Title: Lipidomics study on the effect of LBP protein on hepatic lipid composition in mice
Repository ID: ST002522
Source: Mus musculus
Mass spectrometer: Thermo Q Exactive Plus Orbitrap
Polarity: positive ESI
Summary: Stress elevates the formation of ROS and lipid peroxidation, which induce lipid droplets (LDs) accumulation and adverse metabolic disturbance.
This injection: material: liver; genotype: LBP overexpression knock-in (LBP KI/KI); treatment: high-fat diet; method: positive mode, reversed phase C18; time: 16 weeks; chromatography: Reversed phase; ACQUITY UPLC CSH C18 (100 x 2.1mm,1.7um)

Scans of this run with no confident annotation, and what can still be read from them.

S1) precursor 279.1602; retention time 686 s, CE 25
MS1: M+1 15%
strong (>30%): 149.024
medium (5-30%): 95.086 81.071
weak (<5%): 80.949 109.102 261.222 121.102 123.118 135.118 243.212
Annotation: Likely formula C16H22O4 ([M+H]+, ion C16H23O4+). Class: Benzene and substituted derivatives. (p = 0.95).
Possible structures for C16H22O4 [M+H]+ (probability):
0.30 Dibutyl phthalate, CCCCOC(=O)c1ccccc1C(=O)OCCCC
0.08 Diisobutyl phthalate, CC(C)COC(=O)c1ccccc1C(=O)OCC(C)C
0.62 other
Peak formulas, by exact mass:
149.024: C8H5O3+ (loss of C8H18O)
95.086: C7H11+ (loss of C9H12O4)
81.071: C6H9+ (loss of C10H14O4)

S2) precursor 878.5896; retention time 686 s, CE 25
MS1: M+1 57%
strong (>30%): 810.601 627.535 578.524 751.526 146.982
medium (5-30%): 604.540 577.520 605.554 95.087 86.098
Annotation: Small ions: 95.087 C7H11+, 86.098 C5H12N+.

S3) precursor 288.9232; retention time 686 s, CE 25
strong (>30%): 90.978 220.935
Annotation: Likely inorganic or metal-containing ion. (p = 0.65)

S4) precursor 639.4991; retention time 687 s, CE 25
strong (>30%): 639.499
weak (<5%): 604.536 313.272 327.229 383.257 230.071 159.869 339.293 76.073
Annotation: Best ion formula, uncertain: C39H68NaO5+. The spectrum may be mixed.

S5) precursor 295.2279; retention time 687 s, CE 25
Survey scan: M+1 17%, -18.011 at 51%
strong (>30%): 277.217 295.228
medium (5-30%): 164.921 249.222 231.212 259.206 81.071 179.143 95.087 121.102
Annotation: Likely formula C18H30O3 ([M+H]+, ion C18H31O3+).

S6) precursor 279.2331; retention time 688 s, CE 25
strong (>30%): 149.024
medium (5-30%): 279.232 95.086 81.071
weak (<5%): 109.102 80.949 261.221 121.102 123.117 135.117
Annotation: The ion is C18H31O2+. Some main peaks are unassigned, so the spectrum may be mixed. The spectrum may be mixed.

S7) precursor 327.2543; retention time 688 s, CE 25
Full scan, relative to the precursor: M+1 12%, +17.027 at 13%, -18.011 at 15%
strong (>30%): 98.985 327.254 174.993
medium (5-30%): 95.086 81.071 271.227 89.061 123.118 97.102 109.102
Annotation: The ion is C19H35O4+. This scan alone may not settle the call.

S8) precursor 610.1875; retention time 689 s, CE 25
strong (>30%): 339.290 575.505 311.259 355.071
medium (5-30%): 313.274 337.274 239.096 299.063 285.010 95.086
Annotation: Likely siloxane background ion. This scan alone may not settle the call. (p = 0.93) The spectrum may be mixed.

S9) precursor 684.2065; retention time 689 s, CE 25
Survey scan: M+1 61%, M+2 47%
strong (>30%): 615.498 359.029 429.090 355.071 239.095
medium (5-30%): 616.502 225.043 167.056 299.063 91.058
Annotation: Likely siloxane background ion. (p = 0.95)

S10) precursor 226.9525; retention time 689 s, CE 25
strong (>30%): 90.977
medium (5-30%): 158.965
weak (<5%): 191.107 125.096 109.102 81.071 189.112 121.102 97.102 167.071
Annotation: Likely salt cluster ion: C3HO4F3Na3+. (p = 0.97) The spectrum may be mixed.

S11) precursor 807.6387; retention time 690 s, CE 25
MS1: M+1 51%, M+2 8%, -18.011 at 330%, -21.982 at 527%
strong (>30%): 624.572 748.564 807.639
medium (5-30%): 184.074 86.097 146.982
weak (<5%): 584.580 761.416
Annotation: The ion is C45H89N2NaO6P+.

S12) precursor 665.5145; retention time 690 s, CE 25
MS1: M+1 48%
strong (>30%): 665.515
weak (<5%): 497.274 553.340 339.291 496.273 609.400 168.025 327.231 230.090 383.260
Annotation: The ion is C41H70NaO5+. This scan alone may not settle the call.

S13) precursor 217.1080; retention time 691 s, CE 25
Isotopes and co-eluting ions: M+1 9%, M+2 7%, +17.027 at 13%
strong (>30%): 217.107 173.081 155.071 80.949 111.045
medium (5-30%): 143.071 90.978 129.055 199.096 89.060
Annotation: Small ions: 111.045 C6H7O2+, 89.060 C4H9O2+.

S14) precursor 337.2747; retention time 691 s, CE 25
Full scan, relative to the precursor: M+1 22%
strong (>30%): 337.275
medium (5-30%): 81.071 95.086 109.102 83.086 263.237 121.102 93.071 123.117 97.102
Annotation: Likely formula C21H38O4 ([M+H-H2O]+, ion C21H37O3+). (p = 0.88).
Peak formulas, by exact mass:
337.275: precursor
123.117: C9H15+
109.102: C8H13+
97.102: C7H13+
95.086: C7H11+
93.071: C7H9+
83.086: C6H11+
81.071: C6H9+

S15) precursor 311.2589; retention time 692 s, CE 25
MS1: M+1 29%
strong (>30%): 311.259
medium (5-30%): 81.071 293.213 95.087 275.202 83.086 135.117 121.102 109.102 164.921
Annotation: Tentatively the lipid MG 16:1 (C19H36O4, [M+H-H2O]+). (p = 0.64).
Peak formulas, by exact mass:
311.259: precursor
135.117: C10H15+ (loss of C9H20O3)
109.102: C8H13+
95.087: C7H11+
83.086: C6H11+
81.071: C6H9+

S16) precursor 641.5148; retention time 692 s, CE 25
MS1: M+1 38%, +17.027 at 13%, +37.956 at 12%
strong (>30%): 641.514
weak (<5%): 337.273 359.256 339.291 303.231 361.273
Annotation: Likely formula C39H70O5 ([M+Na]+, ion C39H70NaO5+).

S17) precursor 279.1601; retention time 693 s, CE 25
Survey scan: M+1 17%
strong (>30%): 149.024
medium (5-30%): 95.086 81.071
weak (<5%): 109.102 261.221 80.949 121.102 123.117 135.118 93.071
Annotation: Likely formula C16H22O4 ([M+H]+, ion C16H23O4+). Class: Benzene and substituted derivatives. (p = 0.95).
Possible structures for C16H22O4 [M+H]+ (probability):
0.30 Dibutyl phthalate, CCCCOC(=O)c1ccccc1C(=O)OCCCC
0.08 Diisobutyl phthalate, CC(C)COC(=O)c1ccccc1C(=O)OCC(C)C
0.62 other
Peak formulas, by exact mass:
149.024: C8H5O3+ (loss of C8H18O)
109.102: C8H13+ (loss of C8H10O4)
95.086: C7H11+ (loss of C9H12O4)
81.071: C6H9+ (loss of C10H14O4)

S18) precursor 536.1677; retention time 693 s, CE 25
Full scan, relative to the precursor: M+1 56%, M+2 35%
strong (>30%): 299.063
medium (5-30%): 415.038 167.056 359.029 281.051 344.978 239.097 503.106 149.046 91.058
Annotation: Likely siloxane background ion. (p = 0.95)

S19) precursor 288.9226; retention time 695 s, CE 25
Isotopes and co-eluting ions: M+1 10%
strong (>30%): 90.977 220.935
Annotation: Likely inorganic or metal-containing ion. (p = 0.65)

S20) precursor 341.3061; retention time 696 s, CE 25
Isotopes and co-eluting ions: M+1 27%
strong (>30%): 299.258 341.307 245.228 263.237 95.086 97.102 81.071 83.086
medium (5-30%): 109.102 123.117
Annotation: Likely formula C21H40O3 ([M+H]+, ion C21H41O3+). (p = 0.84).
Peak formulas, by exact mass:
341.307: precursor
245.228: C18H29+ (loss of C3H12O3)
123.117: C9H15+
109.102: C8H13+
97.102: C7H13+
95.086: C7H11+
83.086: C6H11+
81.071: C6H9+

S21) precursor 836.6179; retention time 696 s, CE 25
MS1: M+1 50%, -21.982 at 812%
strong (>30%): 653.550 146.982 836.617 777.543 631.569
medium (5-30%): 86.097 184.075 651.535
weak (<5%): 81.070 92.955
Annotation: Probably PC 38:2, C46H88NO8P, as [M+Na]+. Another ion of the same compound would help confirm this. (p = 0.78).
Peak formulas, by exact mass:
836.617: precursor
146.982: C2H5NaO4P+
86.097: C5H12N+

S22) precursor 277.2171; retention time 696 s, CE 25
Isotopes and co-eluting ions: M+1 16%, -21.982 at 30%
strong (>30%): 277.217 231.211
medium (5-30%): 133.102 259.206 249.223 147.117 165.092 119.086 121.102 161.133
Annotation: The ion is C18H29O2+. (p = 1.00).
Peak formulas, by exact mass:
277.217: precursor
249.223: C17H29O+ (loss of CO)
165.092: C10H13O2+ (loss of C8H16)
147.117: C11H15+ (loss of C7H14O2)
133.102: C10H13+ (loss of C8H16O2)
119.086: C9H11+ (loss of C9H18O2)

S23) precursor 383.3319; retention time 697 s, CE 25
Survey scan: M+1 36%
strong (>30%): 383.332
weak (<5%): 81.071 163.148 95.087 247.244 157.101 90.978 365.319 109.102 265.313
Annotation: The ion is C27H43O+. Class: Steroids and steroid derivatives. This scan alone may not settle the call. (p = 0.97).
Possible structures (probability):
0.34 3,5-cholestadien-7-one, CC(C)CCCC(C)C1CCC2C3C(=O)C=C4C=CCCC4(C)C3CCC12C as [M+H]+
0.11 CC(C)CCCC(C)C1CCC2C3=CC=C4CC(=O)CCC4(C)C3CCC21C as [M+H]+
0.05 7-Oxocholesterol, CC(C)CCCC(C)C1CCC2C3C(=O)C=C4CC(O)CCC4(C)C3CCC12C as [M+H-H2O]+
0.04 CC(C)CCCC(C)C1CCC2C3C(C=O)=C4C=CCCC4(C)C3CCC12C as [M+H]+
0.03 CC(C)CCCC(C)C1CCC2C3CC(=O)C4=CC=CCC4(C)C3CCC12C as [M+H]+
0.43 other
Peak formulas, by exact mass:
383.332: precursor
247.244: C18H31+ (loss of C9H12O)
109.102: C8H13+
95.087: C7H11+
81.071: C6H9+

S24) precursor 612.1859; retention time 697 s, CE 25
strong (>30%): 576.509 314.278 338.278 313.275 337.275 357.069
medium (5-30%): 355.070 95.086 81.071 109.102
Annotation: Small ions: 109.102 C8H13+, 95.086 C7H11+, 81.071 C6H9+. The spectrum may be mixed.

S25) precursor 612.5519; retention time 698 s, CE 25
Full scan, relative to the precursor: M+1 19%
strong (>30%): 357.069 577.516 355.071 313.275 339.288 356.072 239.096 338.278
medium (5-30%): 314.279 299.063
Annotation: Neutral losses: H2O + NH3 to 577.516.

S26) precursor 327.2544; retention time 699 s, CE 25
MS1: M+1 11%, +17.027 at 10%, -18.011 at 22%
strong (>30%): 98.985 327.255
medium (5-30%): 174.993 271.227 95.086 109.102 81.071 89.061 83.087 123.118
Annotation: The ion is C19H35O4+. This scan alone may not settle the call.

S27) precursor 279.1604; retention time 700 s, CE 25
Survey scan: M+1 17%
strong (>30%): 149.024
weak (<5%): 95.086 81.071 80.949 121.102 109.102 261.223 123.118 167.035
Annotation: Likely formula C16H22O4 ([M+H]+, ion C16H23O4+). Class: Benzene and substituted derivatives. (p = 0.97).
Possible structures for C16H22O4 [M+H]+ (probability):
0.30 Dibutyl phthalate, CCCCOC(=O)c1ccccc1C(=O)OCCCC
0.07 Diisobutyl phthalate, CC(C)COC(=O)c1ccccc1C(=O)OCC(C)C
0.05 MEHP, CCCCC(CC)COC(=O)c1ccccc1C(=O)O
0.58 other
Peak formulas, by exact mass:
149.024: C8H5O3+ (loss of C8H18O)
95.086: C7H11+ (loss of C9H12O4)
81.071: C6H9+ (loss of C10H14O4)

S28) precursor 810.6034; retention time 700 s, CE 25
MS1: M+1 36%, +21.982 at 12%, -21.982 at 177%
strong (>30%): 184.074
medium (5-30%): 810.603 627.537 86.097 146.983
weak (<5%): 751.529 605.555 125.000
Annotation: Likely formula C46H84NO8P ([M+H]+, ion C46H85NO8P+). Class: Glycerophospholipids. (p = 0.90).
Peak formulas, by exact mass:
810.603: precursor
184.074: C5H15NO4P+
86.097: C5H12N+

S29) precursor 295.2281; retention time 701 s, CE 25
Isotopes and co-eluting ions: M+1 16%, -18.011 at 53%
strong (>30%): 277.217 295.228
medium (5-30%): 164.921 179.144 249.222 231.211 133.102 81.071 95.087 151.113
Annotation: Likely formula C18H30O3 ([M+H]+, ion C18H31O3+).

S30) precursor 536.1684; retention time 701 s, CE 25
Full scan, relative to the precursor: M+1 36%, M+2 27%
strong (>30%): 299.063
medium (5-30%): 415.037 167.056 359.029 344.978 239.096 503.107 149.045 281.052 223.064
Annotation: Likely siloxane background ion. (p = 0.95)

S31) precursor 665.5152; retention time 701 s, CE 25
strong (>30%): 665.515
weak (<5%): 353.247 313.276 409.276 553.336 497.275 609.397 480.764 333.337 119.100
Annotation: Best ion formula, uncertain: C41H70NaO5+. The spectrum may be mixed.
Peak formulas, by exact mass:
665.515: precursor
409.276: C25H38NaO3+
353.247: C22H34NaO2+
313.276: C19H37O3+

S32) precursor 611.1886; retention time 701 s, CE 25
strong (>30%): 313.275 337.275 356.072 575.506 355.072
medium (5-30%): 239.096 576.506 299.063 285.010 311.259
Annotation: Unassigned.

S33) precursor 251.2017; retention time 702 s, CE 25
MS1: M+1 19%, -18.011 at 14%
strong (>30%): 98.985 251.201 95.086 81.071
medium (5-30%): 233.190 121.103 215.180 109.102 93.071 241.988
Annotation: The ion is C16H27O2+. (p = 1.00).
Peak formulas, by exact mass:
251.201: precursor
109.102: C8H13+ (loss of C8H14O2)
95.086: C7H11+ (loss of C9H16O2)
93.071: C7H9+ (loss of C9H18O2)
81.071: C6H9+ (loss of C10H18O2)

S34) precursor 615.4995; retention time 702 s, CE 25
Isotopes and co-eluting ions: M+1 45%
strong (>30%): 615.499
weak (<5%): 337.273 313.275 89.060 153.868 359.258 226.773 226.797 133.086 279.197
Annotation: Best ion formula, uncertain: C37H68NaO5+.
Peak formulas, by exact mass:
615.499: precursor
359.258: C21H36NaO3+
337.273: C19H38NaO3+
313.275: C19H37O3+
279.197: C17H27O3+
